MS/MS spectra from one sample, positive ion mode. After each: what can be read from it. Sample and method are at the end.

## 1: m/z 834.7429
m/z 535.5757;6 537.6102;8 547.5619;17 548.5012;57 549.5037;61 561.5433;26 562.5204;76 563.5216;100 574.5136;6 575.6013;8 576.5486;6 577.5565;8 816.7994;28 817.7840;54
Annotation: Ion formula probably C52H98NO6+. What was isolated is the M+2 isotope of that ion. Elutes at 27.1 min.

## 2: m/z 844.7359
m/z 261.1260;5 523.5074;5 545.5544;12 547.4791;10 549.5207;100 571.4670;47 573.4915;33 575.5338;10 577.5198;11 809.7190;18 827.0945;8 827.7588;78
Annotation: Likely formula C53H94O6 ([M+NH4]+, ion C53H98NO6+). Elutes at 27.2 min.

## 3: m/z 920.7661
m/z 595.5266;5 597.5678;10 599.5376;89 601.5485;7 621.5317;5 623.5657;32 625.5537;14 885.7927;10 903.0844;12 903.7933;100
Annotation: Main product ions: 625.5537 C42H73O3+, 599.5376 C40H71O3+, 595.5266 C37H71O5+. Ion formula probably C59H102NO6+. Elutes at 26.9 min.

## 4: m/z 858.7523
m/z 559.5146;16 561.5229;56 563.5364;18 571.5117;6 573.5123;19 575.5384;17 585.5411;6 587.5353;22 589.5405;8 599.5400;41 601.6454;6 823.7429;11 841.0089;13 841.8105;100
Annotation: Assigned ions: 599.5400 C40H71O3+, 589.5405 C35H73O6+, 575.5384 C38H71O3+, 563.5364 C37H71O3+, 561.5229 C37H69O3+. Ion formula probably C54H100NO6+. (p = 0.80). Elutes at 27.3 min.

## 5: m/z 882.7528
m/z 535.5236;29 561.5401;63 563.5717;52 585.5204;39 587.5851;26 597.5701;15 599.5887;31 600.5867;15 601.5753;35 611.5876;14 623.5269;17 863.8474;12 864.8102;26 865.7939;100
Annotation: Assigned ions: 601.5753 C37H77O5+, 585.5204 C39H69O3+, 561.5401 C41H69+, 535.5236 C39H67+. Ion formula probably C56H100NO6+. Elutes at 27.1 min.

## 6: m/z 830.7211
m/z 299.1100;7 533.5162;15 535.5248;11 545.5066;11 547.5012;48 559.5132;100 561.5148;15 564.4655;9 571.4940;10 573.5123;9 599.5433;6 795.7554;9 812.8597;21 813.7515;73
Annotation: Ion formula probably C52H96NO6+. Elutes at 26.7 min.

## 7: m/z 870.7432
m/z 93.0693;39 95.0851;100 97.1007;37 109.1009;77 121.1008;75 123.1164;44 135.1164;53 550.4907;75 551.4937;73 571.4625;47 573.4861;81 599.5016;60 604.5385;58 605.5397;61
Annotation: Ion formula probably C55H98NO6+. What was isolated is the M+2 isotope of that ion. (p = 0.69). Elutes at 26.9 min.

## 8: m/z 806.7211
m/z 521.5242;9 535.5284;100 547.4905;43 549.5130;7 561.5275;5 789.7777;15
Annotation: The ion is C50H96NO6+. This scan alone may not settle the call. Elutes at 27.0 min.

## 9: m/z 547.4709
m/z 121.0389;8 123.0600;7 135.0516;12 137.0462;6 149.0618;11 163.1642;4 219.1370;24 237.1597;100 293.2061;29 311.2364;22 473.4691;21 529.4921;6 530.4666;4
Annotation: The ion is C35H63O4+. This scan alone may not settle the call. Some main peaks are unassigned, so the spectrum may be mixed. Elutes at 26.8 min.

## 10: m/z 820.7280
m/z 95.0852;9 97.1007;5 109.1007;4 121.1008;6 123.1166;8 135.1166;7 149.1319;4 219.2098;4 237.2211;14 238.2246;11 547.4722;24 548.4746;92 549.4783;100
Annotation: By mass alone: 135.1166 C10H15+, 123.1166 C9H15+, 121.1008 C9H13+, 95.0852 C7H11+. Elutes at 26.8 min.

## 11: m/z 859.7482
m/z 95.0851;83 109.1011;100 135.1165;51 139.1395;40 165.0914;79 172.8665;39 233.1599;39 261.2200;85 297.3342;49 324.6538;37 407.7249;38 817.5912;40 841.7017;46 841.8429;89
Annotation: Ion formula probably C53H99N2O6+. Another ion of the same compound would help confirm this. Elutes at 26.8 min.

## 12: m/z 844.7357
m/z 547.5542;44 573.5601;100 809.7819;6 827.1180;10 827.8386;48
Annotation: Ion formula probably C53H98NO6+. Elutes at 26.9 min.

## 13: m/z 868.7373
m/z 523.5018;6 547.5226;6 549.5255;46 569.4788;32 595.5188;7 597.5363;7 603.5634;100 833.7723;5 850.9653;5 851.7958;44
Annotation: Ion formula probably C55H98NO6+. Elutes at 27.0 min.

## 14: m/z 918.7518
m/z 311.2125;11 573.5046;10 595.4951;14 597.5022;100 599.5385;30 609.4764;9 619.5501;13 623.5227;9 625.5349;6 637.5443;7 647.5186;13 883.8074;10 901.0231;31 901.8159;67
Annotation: Peaks explained: 599.5385 C40H71O3+, 597.5022 C43H65O+. Likely formula C59H96O6 ([M+NH4]+, ion C59H100NO6+). (p = 0.78). Elutes at 26.8 min.

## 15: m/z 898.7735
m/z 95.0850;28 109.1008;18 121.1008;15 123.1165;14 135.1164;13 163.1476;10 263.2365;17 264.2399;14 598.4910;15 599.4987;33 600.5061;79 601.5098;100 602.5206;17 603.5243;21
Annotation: The ion is C57H102NO6+. What was isolated is the M+2 isotope of that ion. Elutes at 27.2 min.

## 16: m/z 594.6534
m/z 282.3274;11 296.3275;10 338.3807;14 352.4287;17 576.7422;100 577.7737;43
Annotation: Ion formula probably C40H84NO+. This scan alone may not settle the call. Elutes at 27.0 min.

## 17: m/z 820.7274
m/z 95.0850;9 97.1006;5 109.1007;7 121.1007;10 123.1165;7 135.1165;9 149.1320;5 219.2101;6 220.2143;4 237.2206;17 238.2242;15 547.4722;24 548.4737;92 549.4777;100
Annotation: By mass alone: 135.1165 C10H15+, 123.1165 C9H15+, 121.1007 C9H13+, 109.1007 C8H13+, 95.0850 C7H11+. Elutes at 26.9 min.

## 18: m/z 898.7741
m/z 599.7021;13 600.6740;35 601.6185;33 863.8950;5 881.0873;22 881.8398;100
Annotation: Ion formula probably C57H102NO6+. What was isolated is the M+2 isotope of that ion. Elutes at 27.1 min.

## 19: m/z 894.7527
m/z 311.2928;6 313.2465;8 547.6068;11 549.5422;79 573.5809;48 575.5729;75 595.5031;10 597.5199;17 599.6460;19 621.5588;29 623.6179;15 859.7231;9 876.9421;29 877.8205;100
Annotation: Fragment formulas: 621.5588 C43H73O2+, 575.5729 C39H75O2+. Ion formula probably C57H100NO6+. Elutes at 27.1 min.

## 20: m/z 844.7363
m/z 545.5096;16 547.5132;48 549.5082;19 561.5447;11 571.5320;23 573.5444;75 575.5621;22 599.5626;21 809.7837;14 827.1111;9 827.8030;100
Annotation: Ion formula probably C53H98NO6+. Elutes at 27.1 min.

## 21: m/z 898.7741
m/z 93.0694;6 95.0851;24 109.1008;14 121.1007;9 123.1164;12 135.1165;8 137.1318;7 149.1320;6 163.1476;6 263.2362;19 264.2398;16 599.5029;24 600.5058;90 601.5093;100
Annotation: The ion is C57H102NO6+. What was isolated is the M+2 isotope of that ion. Elutes at 27.1 min.

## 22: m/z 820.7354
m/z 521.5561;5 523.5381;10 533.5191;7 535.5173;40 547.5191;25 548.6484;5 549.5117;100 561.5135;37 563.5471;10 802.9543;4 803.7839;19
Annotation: The ion is C51H98NO6+. This scan alone may not settle the call. Elutes at 27.2 min.

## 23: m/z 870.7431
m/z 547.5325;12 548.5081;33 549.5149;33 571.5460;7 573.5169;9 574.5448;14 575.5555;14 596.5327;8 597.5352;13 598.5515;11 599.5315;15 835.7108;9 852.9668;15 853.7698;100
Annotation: Ion formula probably C55H98NO6+. What was isolated is the M+2 isotope of that ion. Elutes at 26.8 min.

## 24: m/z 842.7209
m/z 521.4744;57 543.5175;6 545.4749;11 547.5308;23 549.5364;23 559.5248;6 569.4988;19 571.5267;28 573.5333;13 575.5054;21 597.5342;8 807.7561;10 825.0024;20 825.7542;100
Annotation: Fragment formulas: 571.5267 C35H71O5+, 549.5364 C40H69+, 545.4749 C32H65O6+. Ion formula probably C53H96NO6+. Elutes at 26.8 min.

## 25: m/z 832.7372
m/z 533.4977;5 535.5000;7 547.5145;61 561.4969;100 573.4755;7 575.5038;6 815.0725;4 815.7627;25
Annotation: Ion formula probably C52H98NO6+. (p = 0.64). Elutes at 27.2 min.

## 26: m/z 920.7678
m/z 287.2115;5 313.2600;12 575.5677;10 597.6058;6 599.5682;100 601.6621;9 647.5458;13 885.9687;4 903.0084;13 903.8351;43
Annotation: Ion formula probably C59H102NO6+. Elutes at 27.3 min.

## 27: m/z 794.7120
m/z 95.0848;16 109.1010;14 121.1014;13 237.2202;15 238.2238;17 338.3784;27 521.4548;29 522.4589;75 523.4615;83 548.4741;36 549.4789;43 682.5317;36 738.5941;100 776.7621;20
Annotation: The ion is C49H94NO6+. What was isolated is the M+2 isotope of that ion. Elutes at 26.8 min.

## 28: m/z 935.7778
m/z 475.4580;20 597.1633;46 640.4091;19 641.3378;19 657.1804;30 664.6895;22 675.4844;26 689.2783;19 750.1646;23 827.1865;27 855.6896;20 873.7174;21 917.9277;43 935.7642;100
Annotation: Ion formula probably C59H103N2O6+. Another ion of the same compound would help confirm this. Elutes at 26.7 min.

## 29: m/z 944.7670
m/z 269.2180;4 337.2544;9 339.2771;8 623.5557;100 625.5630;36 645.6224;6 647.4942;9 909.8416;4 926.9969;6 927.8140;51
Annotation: Ion formula probably C61H102NO6+. This scan alone may not settle the call. (p = 0.77). Elutes at 26.8 min.

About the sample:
Source given for the study: soil microbial community
Instrument: LTQ Orbitrap Velos Pro
Preparation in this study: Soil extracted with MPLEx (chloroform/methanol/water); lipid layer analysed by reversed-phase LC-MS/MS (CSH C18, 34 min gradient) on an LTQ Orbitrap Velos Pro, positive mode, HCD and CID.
Time: 180 min after wet-up
Treatment: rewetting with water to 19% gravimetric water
Material: arid grassland soil
Method: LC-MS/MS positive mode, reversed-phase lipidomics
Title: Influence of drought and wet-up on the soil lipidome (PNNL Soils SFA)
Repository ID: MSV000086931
